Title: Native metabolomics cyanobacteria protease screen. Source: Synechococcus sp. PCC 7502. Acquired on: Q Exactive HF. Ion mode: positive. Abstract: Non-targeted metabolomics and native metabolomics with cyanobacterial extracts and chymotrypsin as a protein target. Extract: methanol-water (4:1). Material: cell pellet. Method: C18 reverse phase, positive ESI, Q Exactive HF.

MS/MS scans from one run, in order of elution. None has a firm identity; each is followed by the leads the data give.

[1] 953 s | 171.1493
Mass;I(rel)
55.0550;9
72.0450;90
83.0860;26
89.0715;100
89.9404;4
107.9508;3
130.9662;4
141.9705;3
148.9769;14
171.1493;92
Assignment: Likely formula C9H18N2O ([M+H]+, ion C9H19N2O+).
Fragment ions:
171.1493 precursor
89.0715 C3H9N2O+ loss of C6H10
83.0860 C6H11+ loss of C3H8N2O
72.0450 C3H6NO+ loss of C6H13N
55.0550 C4H7+ loss of C5H12N2O
Possible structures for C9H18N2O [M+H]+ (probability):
3-Cyclohexyl-1,1-dimethylurea, CN(C)C(=O)NC1CCCCC1 0.28
not listed 0.72

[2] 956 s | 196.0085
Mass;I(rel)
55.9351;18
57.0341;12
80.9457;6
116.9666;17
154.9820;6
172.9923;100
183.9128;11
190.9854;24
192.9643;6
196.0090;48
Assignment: Likely inorganic or metal-containing ion.

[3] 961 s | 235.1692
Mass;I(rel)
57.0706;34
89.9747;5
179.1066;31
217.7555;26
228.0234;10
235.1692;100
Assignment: Tentatively 3,5-Ditert-butyl-4-hydroxybenzaldehyde, CC(C)(C)c1cc(C=O)cc(C(C)(C)C)c1O or a related isomer (C15H22O2, [M+H]+).
Fragment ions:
235.1692 precursor
179.1066 C11H15O2+ loss of C4H8
57.0706 C4H9+ loss of C11H14O2
Possible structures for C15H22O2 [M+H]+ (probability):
3,5-Ditert-butyl-4-hydroxybenzaldehyde, CC(C)(C)c1cc(C=O)cc(C(C)(C)C)c1O 0.41
3,5-Di-tert-butylsalicylaldehyde, CC(C)(C)c1cc(C=O)c(O)c(C(C)(C)C)c1 0.08
not listed 0.51

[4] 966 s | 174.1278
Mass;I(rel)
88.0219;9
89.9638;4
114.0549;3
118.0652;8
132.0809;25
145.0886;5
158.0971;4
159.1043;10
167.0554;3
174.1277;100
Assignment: Likely 2,2,4-Trimethyl-1,2-dihydroquinoline, CC1=CC(C)(C)Nc2ccccc21 (C12H15N, [M+H]+).
Fragment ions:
174.1277 precursor
159.1043 C11H13N+•
158.0971 C11H12N+ loss of CH4
145.0886 C10H11N+•
132.0809 C9H10N+ loss of C3H6
118.0652 C8H8N+ loss of C4H8
Possible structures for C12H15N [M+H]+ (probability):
2,2,4-Trimethyl-1,2-dihydroquinoline, CC1=CC(C)(C)Nc2ccccc21 0.81
not listed 0.19

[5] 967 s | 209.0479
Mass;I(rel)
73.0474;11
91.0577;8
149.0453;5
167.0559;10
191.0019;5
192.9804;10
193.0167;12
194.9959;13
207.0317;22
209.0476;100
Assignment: Likely siloxane background ion.

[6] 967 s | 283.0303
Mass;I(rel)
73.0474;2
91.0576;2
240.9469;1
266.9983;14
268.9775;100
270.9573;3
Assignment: Likely inorganic or metal-containing ion.

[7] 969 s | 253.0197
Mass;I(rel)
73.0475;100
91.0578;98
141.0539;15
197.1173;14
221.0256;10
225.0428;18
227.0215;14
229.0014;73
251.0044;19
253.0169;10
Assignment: Reads as iron adduct ion (FeC7H17O4S+).

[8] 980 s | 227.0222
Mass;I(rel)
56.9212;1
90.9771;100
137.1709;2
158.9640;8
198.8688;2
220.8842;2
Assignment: Likely inorganic or metal-containing ion.

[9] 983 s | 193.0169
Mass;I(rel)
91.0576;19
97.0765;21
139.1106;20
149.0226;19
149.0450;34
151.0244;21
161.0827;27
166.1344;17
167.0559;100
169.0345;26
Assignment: Likely siloxane background ion.

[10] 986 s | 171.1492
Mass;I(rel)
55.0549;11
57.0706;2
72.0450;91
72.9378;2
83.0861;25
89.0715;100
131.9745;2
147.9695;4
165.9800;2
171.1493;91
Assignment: Likely formula C9H18N2O ([M+H]+, ion C9H19N2O+).
Fragment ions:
171.1493 precursor
89.0715 C3H9N2O+ loss of C6H10
83.0861 C6H11+ loss of C3H8N2O
72.0450 C3H6NO+ loss of C6H13N
55.0549 C4H7+ loss of C5H12N2O
Possible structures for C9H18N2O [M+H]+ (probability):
3-Cyclohexyl-1,1-dimethylurea, CN(C)C(=O)NC1CCCCC1 0.28
not listed 0.72

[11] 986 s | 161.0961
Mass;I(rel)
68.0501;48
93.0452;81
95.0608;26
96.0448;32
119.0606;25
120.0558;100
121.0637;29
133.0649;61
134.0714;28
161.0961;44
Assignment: Best ion formula, uncertain: C11H13O+.

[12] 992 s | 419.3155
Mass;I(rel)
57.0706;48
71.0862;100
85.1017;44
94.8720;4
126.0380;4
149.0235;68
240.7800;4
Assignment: Small ions: 149.0235 C8H5O3+, 85.1017 C6H13+, 71.0862 C5H11+.

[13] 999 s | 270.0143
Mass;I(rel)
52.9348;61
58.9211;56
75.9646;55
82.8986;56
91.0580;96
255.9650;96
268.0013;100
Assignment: Likely inorganic or metal-containing ion.

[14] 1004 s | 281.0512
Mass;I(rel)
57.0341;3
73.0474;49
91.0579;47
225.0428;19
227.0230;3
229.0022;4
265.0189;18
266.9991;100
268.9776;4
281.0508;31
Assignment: Likely siloxane background ion.

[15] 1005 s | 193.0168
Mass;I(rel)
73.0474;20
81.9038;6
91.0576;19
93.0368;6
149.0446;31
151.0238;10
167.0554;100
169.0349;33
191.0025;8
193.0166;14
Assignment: Likely siloxane background ion.

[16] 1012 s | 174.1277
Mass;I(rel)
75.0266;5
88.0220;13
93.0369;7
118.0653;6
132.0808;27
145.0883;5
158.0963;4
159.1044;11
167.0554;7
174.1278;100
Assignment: [M+H]+ of C12H15N; best candidate, uncertain: 2,2,4-Trimethyl-1,2-dihydroquinoline, CC1=CC(C)(C)Nc2ccccc21.
Fragment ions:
174.1278 precursor
159.1044 C11H13N+•
158.0963 C11H12N+ loss of CH4
145.0883 C10H11N+•
132.0808 C9H10N+ loss of C3H6
118.0653 C8H8N+ loss of C4H8
Possible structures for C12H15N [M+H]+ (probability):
2,2,4-Trimethyl-1,2-dihydroquinoline, CC1=CC(C)(C)Nc2ccccc21 0.67
not listed 0.33

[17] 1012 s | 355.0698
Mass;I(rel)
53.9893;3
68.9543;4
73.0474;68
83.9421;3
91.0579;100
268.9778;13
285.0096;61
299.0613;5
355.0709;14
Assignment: Likely siloxane background ion.

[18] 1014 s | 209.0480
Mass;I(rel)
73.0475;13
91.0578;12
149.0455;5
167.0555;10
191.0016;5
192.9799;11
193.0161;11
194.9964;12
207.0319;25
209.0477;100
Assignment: Likely siloxane background ion.

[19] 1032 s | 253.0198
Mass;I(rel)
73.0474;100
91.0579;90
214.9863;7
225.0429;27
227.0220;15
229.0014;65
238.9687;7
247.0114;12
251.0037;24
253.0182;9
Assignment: Reads as iron adduct ion (FeC7H17O4S+).

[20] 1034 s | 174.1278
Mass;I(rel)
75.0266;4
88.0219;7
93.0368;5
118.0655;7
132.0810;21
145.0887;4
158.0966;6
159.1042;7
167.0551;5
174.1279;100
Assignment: Likely 2,2,4-Trimethyl-1,2-dihydroquinoline, CC1=CC(C)(C)Nc2ccccc21 (C12H15N, [M+H]+).
Fragment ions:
174.1279 precursor
159.1042 C11H13N+•
158.0966 C11H12N+ loss of CH4
145.0887 C10H11N+•
132.0810 C9H10N+ loss of C3H6
118.0655 C8H8N+ loss of C4H8
Possible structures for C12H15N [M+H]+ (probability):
2,2,4-Trimethyl-1,2-dihydroquinoline, CC1=CC(C)(C)Nc2ccccc21 0.80
not listed 0.20

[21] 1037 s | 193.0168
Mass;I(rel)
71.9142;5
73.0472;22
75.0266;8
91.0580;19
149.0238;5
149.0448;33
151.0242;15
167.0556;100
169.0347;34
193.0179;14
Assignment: Likely siloxane background ion.

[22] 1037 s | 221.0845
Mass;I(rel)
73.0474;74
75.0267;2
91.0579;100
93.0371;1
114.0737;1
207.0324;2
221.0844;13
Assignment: Likely metal adduct ion.

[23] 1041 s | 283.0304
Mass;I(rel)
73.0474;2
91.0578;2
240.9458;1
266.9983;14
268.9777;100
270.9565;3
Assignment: Likely inorganic or metal-containing ion.

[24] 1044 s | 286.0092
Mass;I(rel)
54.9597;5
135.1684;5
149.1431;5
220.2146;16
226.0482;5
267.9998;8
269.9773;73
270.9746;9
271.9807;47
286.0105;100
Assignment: Likely inorganic or metal-containing ion. This scan alone may not settle the call.

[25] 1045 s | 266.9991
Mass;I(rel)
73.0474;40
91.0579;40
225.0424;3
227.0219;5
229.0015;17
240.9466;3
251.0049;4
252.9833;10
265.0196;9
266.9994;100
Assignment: Likely metal adduct ion.

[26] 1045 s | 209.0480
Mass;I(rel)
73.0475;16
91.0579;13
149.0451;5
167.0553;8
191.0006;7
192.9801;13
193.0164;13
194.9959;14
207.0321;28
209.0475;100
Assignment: Likely siloxane background ion.

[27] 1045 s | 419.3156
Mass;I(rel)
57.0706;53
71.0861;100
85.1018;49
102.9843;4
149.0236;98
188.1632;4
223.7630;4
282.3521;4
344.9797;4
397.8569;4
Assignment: Small ions: 149.0236 C8H5O3+, 85.1018 C6H13+, 71.0861 C5H11+.

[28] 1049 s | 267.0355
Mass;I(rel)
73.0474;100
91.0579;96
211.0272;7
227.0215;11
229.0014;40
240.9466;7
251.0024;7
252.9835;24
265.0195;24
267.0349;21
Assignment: Likely metal adduct ion. This scan alone may not settle the call.

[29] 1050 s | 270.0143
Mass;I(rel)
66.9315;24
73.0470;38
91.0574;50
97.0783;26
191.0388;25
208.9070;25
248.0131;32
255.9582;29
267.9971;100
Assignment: Likely siloxane background ion. This scan alone may not settle the call.

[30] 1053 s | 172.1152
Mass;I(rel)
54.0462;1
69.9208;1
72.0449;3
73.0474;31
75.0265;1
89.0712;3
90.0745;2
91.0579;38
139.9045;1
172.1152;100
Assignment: Small ions: 89.0712 C3H9N2O+.

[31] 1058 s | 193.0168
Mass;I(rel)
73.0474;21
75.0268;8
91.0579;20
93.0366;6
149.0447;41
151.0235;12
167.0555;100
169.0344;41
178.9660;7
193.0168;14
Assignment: Likely siloxane background ion.

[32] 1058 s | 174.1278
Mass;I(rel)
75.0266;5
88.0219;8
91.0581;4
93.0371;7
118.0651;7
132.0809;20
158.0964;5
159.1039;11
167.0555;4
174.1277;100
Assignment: [M+H]+ of C12H15N; best candidate, uncertain: 2,2,4-Trimethyl-1,2-dihydroquinoline, CC1=CC(C)(C)Nc2ccccc21.
Fragment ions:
174.1277 precursor
159.1039 C11H13N+•
158.0964 C11H12N+ loss of CH4
132.0809 C9H10N+ loss of C3H6
118.0651 C8H8N+ loss of C4H8
Possible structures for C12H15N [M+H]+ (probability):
2,2,4-Trimethyl-1,2-dihydroquinoline, CC1=CC(C)(C)Nc2ccccc21 0.66
not listed 0.34

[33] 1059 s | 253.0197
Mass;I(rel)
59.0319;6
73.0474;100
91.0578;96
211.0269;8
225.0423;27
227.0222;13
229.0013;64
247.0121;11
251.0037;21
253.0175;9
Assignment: Reads as iron adduct ion (FeC7H17O4S+).

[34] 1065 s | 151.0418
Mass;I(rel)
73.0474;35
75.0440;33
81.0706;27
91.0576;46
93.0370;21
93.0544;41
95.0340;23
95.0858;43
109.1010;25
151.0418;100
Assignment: Small ions: 75.0440 C3H7O2+.
